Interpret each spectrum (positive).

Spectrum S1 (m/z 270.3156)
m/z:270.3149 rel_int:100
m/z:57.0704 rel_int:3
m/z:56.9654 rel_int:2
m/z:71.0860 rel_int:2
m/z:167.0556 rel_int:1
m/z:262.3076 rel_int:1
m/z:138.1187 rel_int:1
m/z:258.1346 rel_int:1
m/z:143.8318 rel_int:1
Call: The ion is C18H40N+. tR 7.0 min.

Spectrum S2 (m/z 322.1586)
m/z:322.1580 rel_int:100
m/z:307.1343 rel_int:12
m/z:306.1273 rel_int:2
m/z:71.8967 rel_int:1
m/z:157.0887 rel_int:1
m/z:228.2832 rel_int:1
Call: Candidate ion formulas, none certain: C16H24N3O2S+, score 0.52. If right, neutral C16H23N3O2S, [M+H]+. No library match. tR 8.3 min.

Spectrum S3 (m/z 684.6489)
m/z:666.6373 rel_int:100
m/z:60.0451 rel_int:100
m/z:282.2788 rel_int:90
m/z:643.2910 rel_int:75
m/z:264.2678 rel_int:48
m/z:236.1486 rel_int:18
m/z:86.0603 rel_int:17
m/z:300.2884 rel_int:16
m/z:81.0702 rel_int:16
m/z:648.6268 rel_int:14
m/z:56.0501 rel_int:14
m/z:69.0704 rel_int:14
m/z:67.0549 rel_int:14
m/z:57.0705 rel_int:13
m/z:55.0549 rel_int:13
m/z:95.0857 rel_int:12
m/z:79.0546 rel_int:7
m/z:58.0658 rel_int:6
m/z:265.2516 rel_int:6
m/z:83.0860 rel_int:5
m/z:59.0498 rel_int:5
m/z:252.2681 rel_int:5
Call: The ion is C42H86NO5+. Likely class: Sphingolipids. Estimated probability 1.00. tR 9.2 min.
Peaks:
m/z 55.0549 C4H7+
m/z 56.0501 C3H6N+
m/z 57.0705 C4H9+
m/z 58.0658 C3H8N+
m/z 59.0498 C3H7O+
m/z 60.0451 C2H6NO+
m/z 67.0549 C5H7+
m/z 69.0704 C5H9+
m/z 79.0546 C6H7+
m/z 81.0702 C6H9+
m/z 83.0860 C6H11+
m/z 86.0603 C4H8NO+
m/z 95.0857 C7H11+
m/z 236.1486 C10H22NO5+
m/z 252.2681 C17H34N+
m/z 282.2788 C18H36NO+

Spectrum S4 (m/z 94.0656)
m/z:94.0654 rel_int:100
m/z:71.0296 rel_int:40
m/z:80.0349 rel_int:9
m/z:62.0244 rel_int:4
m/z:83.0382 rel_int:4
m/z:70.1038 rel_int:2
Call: Best ion formula, uncertain: C6H8N+. May be an in-source fragment. tR 12.1 min.

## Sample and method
Instrument: Q Exactive Plus
This injection: material: backyard soil; state: AL; setting: city: Ardmore; method: C18 reverse phase, positive mode, Q Exactive Plus; extract: methanol/dichloromethane/ethyl acetate/acetonitrile 1:1:1:1
Project: Universtiy of Oklahoma USA soils 2019
Tags: soil, citizen science
